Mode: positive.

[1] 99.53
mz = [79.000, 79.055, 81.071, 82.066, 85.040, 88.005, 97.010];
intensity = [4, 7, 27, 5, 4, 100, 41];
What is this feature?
No confident match or formula. tR 0.0 min.

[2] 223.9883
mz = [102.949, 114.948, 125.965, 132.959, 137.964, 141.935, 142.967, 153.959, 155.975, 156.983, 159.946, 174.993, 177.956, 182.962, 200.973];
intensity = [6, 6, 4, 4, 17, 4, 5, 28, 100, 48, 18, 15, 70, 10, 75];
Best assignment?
Reads as inorganic or metal-containing ion. tR 0.1 min.

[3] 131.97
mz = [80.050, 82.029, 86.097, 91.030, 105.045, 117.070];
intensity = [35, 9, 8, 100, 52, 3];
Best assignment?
Unknown. tR 0.1 min.

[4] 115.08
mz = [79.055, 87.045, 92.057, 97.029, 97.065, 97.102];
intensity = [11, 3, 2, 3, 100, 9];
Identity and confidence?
Not annotated. tR 0.1 min.

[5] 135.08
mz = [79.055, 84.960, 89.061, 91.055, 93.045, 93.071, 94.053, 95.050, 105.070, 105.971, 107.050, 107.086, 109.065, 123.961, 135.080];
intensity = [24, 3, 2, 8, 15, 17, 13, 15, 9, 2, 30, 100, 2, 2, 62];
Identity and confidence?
Small ions: 107.086 C8H11+, 105.070 C8H9+, 95.050 C6H7O+, 93.071 C7H9+, 91.055 C7H7+, 79.055 C6H7+. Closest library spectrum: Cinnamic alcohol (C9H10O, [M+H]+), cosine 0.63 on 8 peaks; too weak to name it. tR 0.2 min.

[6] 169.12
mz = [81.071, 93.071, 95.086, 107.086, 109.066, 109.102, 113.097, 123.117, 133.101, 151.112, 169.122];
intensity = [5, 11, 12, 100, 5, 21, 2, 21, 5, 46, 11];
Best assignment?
Small ions: 95.086 C7H11+, 93.071 C7H9+. tR 0.2 min.

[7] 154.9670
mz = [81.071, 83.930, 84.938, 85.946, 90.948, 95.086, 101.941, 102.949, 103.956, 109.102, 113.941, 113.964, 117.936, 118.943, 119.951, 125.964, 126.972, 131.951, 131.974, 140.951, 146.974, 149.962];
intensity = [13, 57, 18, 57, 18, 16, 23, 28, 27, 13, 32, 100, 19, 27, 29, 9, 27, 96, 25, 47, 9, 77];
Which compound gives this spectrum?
Reads as inorganic or metal-containing ion. tR 0.2 min.

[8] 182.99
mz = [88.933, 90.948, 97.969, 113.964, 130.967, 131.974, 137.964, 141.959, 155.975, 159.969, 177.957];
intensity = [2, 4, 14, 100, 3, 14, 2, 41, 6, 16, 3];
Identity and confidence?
Reads as inorganic or metal-containing ion. tR 0.2 min.

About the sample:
MS platform: Q Exactive
This injection: method: Q Exactive; dose: 1 uM; run type: standard; material: mixture of 137 standard compounds
Title: 137 Standarts QE No Background
Repository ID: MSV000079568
